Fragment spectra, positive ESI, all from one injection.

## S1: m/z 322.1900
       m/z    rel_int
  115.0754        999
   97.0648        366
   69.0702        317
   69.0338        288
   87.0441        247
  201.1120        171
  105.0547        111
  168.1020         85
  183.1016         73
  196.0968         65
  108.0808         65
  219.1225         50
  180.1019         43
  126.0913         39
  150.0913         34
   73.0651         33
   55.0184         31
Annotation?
Small ions: 108.0808 C7H10N+, 105.0547 C4H9O3+, 87.0441 C4H7O2+, 69.0702 C5H9+. Retention time: 204 s.

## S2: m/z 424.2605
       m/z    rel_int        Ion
  299.1748        999 C18H23N2O2+
  424.2594        919 precursor
  218.1178        323 C13H16NO2+
  132.0808        241  C9H10N+
  126.0914        199 C7H12NO+
   83.0857        186   C6H11+
  247.0851         89
  282.1482         89 C18H20NO2+
   55.0548         82    C4H7+
  300.1783         68
  298.1666         58
  239.1546         50 C16H19N2+
  229.0744         41 C16H9N2+
  383.1748         40
  256.1334         40 C16H18NO2+
  107.0857         39
  226.1462         36
  236.1437         32
  180.1020         31
  134.0966         30
What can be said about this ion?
Tentative composition C25H34N3O3+. Estimated probability 0.51. Retention time: 205 s.

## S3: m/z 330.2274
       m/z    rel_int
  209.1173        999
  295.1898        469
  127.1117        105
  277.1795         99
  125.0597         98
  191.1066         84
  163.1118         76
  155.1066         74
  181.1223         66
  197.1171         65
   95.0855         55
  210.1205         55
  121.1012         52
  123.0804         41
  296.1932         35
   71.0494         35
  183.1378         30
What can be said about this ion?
Ion C17H32NO5+, likely [M+NH4]+ of C17H28O5; structure open. Much of the strong signal is not assigned to this ion. Retention time: 205 s.

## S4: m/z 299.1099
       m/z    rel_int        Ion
  299.1096        999 precursor
   97.0648        211   C6H9O+
  111.0804        133  C7H11O+
  140.1070        115
  247.0851        115
  125.0962         86
   97.1012         84   C7H13+
   95.0856         81   C7H11+
   81.0701         77    C6H9+
  155.1068         66 C9H15O2+
  139.0754         64 C8H11O2+
   93.0699         61    C7H9+
   98.0964         61
   83.0857         60   C6H11+
  271.0814         59
  229.0748         59
  263.1640         57
  211.0578         54 C8H12NaO5+
  107.0855         53   C8H11+
  109.1012         53   C8H13+
  123.0804         46  C8H11O+
   67.0546         44    C5H7+
  133.1012         44  C10H13+
   55.0547         42    C4H7+
  189.1120         40 C9H17O4+
   69.0703         37    C5H9+
  109.0648         35   C7H9O+
   71.0495         34   C4H7O+
  127.1116         32  C8H15O+
  181.0862         32 C10H13O3+
  121.1014         31
  119.0856         30   C9H11+
  137.0962         30  C9H13O+
  245.1536         29
   79.0544         29    C6H7+
   95.0492         28   C6H7O+
Best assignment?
[M+Na]+ of C12H20O7, probably Triethyl citrate, CCOC(=O)CC(O)(CC(=O)OCC)C(=O)OCC. Estimated probability 0.76. Retention time: 206 s.
Possible structures for C12H20O7 [M+Na]+ (probability): Triethyl citrate, CCOC(=O)CC(O)(CC(=O)OCC)C(=O)OCC (76%); something else (24%)

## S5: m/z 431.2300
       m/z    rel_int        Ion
  125.0961        999
  123.0804        758  C8H11O+
   83.0857        706   C6H11+
  151.0754        651 C9H11O2+
   95.0856        632   C7H11+
   97.1013        620   C7H13+
  189.1121        602 C9H17O4+
  180.1017        584
   81.0701        539    C6H9+
  126.0914        500
   55.0547        497    C4H7+
  107.0856        487   C8H11+
  227.1276        368 C12H19O4+
   93.0700        335    C7H9+
  109.1013        320   C8H13+
  306.0969        305 C12H18O9+•
  139.0755        301 C8H11O2+
   99.0441        291  C5H7O2+
   67.0546        276    C5H7+
  111.0804        270  C7H11O+
  121.1012        266
  141.0909        261 C8H13O2+
  377.2332        257
  155.1068        257 C9H15O2+
  133.1012        249  C10H13+
  245.1381        248 C12H21O5+
  143.1066        241 C8H15O2+
  153.0911        239 C9H13O2+
   79.0544        236    C6H7+
  127.0753        234 C7H11O2+
  119.0855        220   C9H11+
  149.0963        220 C10H13O+
  209.1171        215 C12H17O3+
  109.0647        213   C7H9O+
  306.1335        208
  105.0700        204    C8H9+
Identity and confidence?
Tentative composition C21H35O9+. Retention time: 207 s.

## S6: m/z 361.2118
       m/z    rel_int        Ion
  236.1281        999 C13H18NO3+
  176.1070        266 C11H14NO+
  134.0964        221  C9H12N+
  126.0913        134 C7H12NO+
  194.1175         95 C11H16NO2+
  218.1177         93 C13H16NO2+
   83.0856         85   C6H11+
  237.1314         57
   55.0548         38
What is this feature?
Ion C20H29N2O4+, likely [M+H]+ of C20H28N2O4; structure open. Likely class: Indoles and derivatives. This scan alone may not settle the call. Estimated probability 0.90. Retention time: 207 s.
Possible structures for C20H28N2O4 [M+H]+ (probability): O=C(O)CCCCCCCCC(=O)NCCc1c[nH]c2ccc(O)cc12 (in silico) (11%); CC(=O)CCCCCC(O)CC(=O)NCCc1c[nH]c2ccc(O)cc12 (in silico) (3%); something else (86%)

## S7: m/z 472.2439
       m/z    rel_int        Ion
  472.2440        999 precursor
  287.1385        679 C16H19N2O3+
  347.1603        590 C18H23N2O5+
  180.1019        392 C10H14NO2+
  329.1494        240 C18H21N2O4+
  126.0914        219 C7H12NO+
   83.0857        171   C6H11+
  269.1281        157 C16H17N2O2+
  412.2231        156 C23H30N3O4+
  330.1319        126 C18H20NO5+
   55.0548        117    C4H7+
  302.1375         73 C17H20NO4+
  181.1055         65
  166.0861         60 C9H12NO2+
  288.1421         50
  346.1497         41
   86.0964         41  C5H12N+
  348.1644         39
  241.1338         39 C15H17N2O+
  312.1212         36
  311.1389         35 C18H19N2O3+
  303.1710         34 C17H23N2O3+
  162.0912         29 C10H12NO+
  270.1085         28 C11H16N3O5+
  284.1271         28 C17H18NO3+
  168.1019         27 C9H14NO2+
  304.1727         26
  214.1096         25
  124.0759         25
  109.1011         25
  454.2319         25
  168.0655         24
  121.1013         24
   95.0856         23
  125.0961         22
  394.2138         21
Best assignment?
Tentative composition C25H34N3O6+. Estimated probability 0.59. Retention time: 207 s.

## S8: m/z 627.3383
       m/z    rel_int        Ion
  377.1708        999 C19H25N2O6+
  180.1019        661 C10H14NO2+
  303.1696        657 C17H23N2O3+
  502.2544        443 C26H36N3O7+
  164.0706        372 C9H10NO2+
  166.0863        370 C9H12NO2+
  182.0812        340 C9H12NO3+
  124.0757        327 C7H10NO+
  184.0969        271 C9H14NO3+
  126.0913        233 C7H12NO+
  466.2330        204 C26H32N3O5+
  359.1596        179 C19H23N2O5+
  307.1642        174 C16H23N2O4+
  301.1539        145 C17H21N2O3+
  168.1020        138 C9H14NO2+
  484.2447        132
  289.1545        129 C16H21N2O3+
   83.0856        105   C6H11+
  138.0912        101 C8H12NO+
  299.1388         79 C17H19N2O3+
  150.0914         78 C9H12NO+
  378.1741         75
   55.0548         75    C4H7+
  291.1707         70 C16H23N2O3+
  319.1661         67 C17H23N2O4+
  304.1716         66
  148.0757         66 C9H10NO+
  196.0965         65 C10H14NO3+
  194.0811         63 C10H12NO3+
  335.1592         62 C17H23N2O5+
  152.0707         60 C8H10NO2+
  321.1789         59
  591.3148         58 C33H43N4O6+
  343.1667         56 C19H23N2O4+
  292.1169         55 C15H18NO5+
  317.1494         55 C17H21N2O4+
Identity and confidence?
Ion C33H47N4O8+, likely [M+H]+ of C33H46N4O8; structure open. Estimated probability 0.89. Retention time: 208 s.

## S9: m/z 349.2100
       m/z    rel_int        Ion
  224.1283        999 C12H18NO3+
  196.0968        257 C10H14NO3+
  108.0807        118  C7H10N+
  126.0913         65 C7H12NO+
   83.0856         51   C6H11+
  225.1316         49
  251.1254         46
   55.0548         30
Which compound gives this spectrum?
Tentative composition C19H29N2O4+. This scan alone may not settle the call. Estimated probability 0.58. Retention time: 208 s.

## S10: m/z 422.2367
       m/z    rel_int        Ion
  231.1227        999 C11H19O5+
  213.1122        829 C11H17O4+
  227.1279        603 C12H19O4+
  245.1383        586 C12H21O5+
  175.0966        581 C8H15O4+
  387.2011        531 C19H31O8+
   83.0857        500   C6H11+
  125.0961        383
  189.1121        363 C9H17O4+
  217.1073        353 C10H17O5+
  111.0805        326  C7H11O+
  143.0704        291 C7H11O3+
  157.0860        259 C8H13O3+
   97.1012        236   C7H13+
   81.0700        185    C6H9+
  107.0856        163   C8H11+
   55.0548        159    C4H7+
   69.0702        155    C5H9+
  199.0964        150 C10H15O4+
  369.1908        138 C19H29O7+
   67.0546        128    C5H7+
  126.0914        117
  180.1016        113 C10H14NO2+
   93.0699        110    C7H9+
  109.1013        110   C8H13+
   95.0855        106   C7H11+
  269.1748        103 C15H25O4+
  296.1473         98
  123.0804         92  C8H11O+
  161.0809         91 C7H13O4+
  171.1017         90 C9H15O3+
  133.1012         90  C10H13+
   79.0543         82    C6H7+
  125.0598         82  C7H9O2+
  139.0751         81 C8H11O2+
   97.0649         80   C6H9O+
Best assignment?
Tentative composition C19H36NO9+. Retention time: 209 s.

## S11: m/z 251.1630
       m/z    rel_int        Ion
  251.1623        999 precursor
  233.1646        209
  107.0855        140   C8H11+
  105.0698        127    C8H9+
   93.0699        118    C7H9+
   95.0856        115   C7H11+
  133.1012        114  C10H13+
   81.0700        108    C6H9+
  145.1011         88  C11H13+
  151.1120         87 C10H15O+
  109.0647         86   C7H9O+
  123.0804         82  C8H11O+
  121.1010         78
  125.0961         75
  119.0855         75   C9H11+
   99.0442         75  C5H7O2+
  109.1012         73   C8H13+
   85.0649         73   C5H9O+
   95.0490         71   C6H7O+
  147.1171         69  C11H15+
  135.0805         66  C9H11O+
   72.0811         64
   57.0704         59    C4H9+
   67.0546         58    C5H7+
  175.1117         53 C12H15O+
  233.1166         51
   71.0496         50   C4H7O+
  173.1322         50  C13H17+
  215.1421         49 C15H19O+
   55.0548         48    C4H7+
  135.1168         48  C10H15+
   69.0703         47    C5H9+
  131.0858         47  C10H11+
   97.0647         47   C6H9O+
  173.0959         46 C12H13O+
  149.0960         45 C10H13O+
What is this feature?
Ion C15H23O3+, likely [M+H]+ of C15H22O3; structure open. Estimated probability 0.91. Retention time: 209 s.

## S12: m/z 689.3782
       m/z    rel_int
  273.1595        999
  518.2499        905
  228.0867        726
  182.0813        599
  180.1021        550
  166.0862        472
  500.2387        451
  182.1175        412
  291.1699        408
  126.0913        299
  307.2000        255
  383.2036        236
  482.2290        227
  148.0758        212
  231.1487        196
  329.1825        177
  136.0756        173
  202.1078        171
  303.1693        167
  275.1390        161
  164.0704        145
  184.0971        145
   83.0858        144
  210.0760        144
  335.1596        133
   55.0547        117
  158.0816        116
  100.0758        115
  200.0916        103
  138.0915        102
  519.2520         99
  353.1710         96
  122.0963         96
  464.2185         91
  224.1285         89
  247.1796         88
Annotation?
Small ions: 122.0963 C8H12N+, 83.0858 C6H11+, 55.0547 C4H7+. Retention time: 210 s.

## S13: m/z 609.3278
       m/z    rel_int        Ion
  180.1019        999 C10H14NO2+
  303.1696        433 C17H23N2O3+
  317.1493        177 C17H21N2O4+
  301.1540        111 C17H21N2O3+
  124.0757         87 C7H10NO+
  287.1383         55 C16H19N2O3+
  484.2438         54 C26H34N3O6+
  181.1053         46
  302.1573         42
What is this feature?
Ion C33H45N4O7+, likely [M+H]+ of C33H44N4O7; structure open. Estimated probability 0.86. Retention time: 210 s.
Possible structures for C33H44N4O7 [M+H]+ (probability): CCC1=C(C)C(Cc2[nH]c(Cc3[nH]c(CC4NC(=O)C(C)=C4CCO)c(C)c3CCC(=O)O)c(CCC(=O)O)c2C)NC1=O (30%); CC=C1C(=O)NC(Cc2[nH]c(Cc3[nH]c(=CC4NC(=O)C(C)C4CC)c(=CO)c3CCC(=O)O)c(CCC(=O)O)c2C)C1C (4%); CCC1C(=O)NC(Cc2[nH]c(Cc3[nH]c(C=C4NC(=O)C(C)C4CC)c(C)c3CCC(=O)O)c(CCC(=O)O)c2C)C1=CO (4%); something else (62%)

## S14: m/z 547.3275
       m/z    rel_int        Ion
  298.1668        999 C18H22N2O2+•
  547.3275        524 precursor
  422.2437        420 C25H32N3O3+
  297.1591        323 C18H21N2O2+
  272.1516        311 C16H20N2O2+•
  299.1710         99
   83.0857         90   C6H11+
  225.1385         85 C15H17N2+
  423.2493         83
  126.0914         80 C7H12NO+
  271.1438         77 C16H19N2O2+
  180.1019         76 C10H14NO2+
   55.0548         53    C4H7+
  283.1436         38
  255.1490         35
What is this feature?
Tentative composition C32H43N4O4+. This scan alone may not settle the call. Estimated probability 0.70. Retention time: 210 s.

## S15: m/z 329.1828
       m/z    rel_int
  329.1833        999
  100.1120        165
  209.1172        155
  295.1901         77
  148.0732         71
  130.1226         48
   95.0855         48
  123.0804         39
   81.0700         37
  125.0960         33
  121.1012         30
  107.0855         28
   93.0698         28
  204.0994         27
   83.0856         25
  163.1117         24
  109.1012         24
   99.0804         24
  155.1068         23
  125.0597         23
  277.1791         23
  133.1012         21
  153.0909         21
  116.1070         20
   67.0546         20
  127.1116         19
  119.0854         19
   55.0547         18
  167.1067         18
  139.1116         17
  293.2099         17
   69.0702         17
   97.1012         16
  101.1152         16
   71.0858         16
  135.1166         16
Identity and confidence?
Small ions: 135.1166 C10H15+, 133.1012 C10H13+, 119.0854 C9H11+, 109.1012 C8H13+, 107.0855 C8H11+, 100.1120 C6H14N+, 97.1012 C7H13+, 95.0855 C7H11+, 93.0698 C7H9+, 83.0856 C6H11+, 81.0700 C6H9+, 71.0858 C5H11+, 69.0702 C5H9+, 67.0546 C5H7+, 55.0547 C4H7+. Retention time: 210 s.

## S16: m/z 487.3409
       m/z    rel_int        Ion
  205.1587        999 C14H21O+
  196.0967        574
  187.1481        400  C14H19+
  201.1635        236  C15H21+
  145.1011        210  C11H13+
   95.0855        206   C7H11+
  119.0855        190   C9H11+
  185.1324        180  C14H17+
  175.1481        179  C13H19+
  107.0855        173   C8H11+
  189.1637        169  C14H21+
  451.3211        168 C30H43O3+
  159.1169        160  C12H15+
  173.1325        160  C13H17+
  199.1478        158  C15H19+
  133.1011        157  C10H13+
  180.1018        156
   81.0701        150    C6H9+
  147.1168        146  C11H15+
  121.1012        142
  109.1011        141   C8H13+
  105.0699        133    C8H9+
  126.0913        125
  423.3258        121 C29H43O2+
  125.0960        117
  177.1637        116  C13H21+
  194.0812        112
   93.0699        112    C7H9+
  161.1324        110  C12H17+
  219.1745        107 C15H23O+
  123.1167        106   C9H15+
  405.3159        104 C29H41O+
   83.0857        102   C6H11+
  203.1431         98 C14H19O+
  168.1019         87
  217.1588         85 C15H21O+
Annotation?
Ion C30H47O5+, likely [M+H]+ of C30H46O5; structure open. Likely class: Prenol lipids. Estimated probability 0.83. Retention time: 211 s.

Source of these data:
Species: Homo sapiens
Acquired on: Q Exactive
Extract: ethanol-water (9:1)
Method: C18 positive ESI, Q Exactive
Material: feces
Clinical group: healthy
Study: Amerindians UrbanizationGradient
Accession: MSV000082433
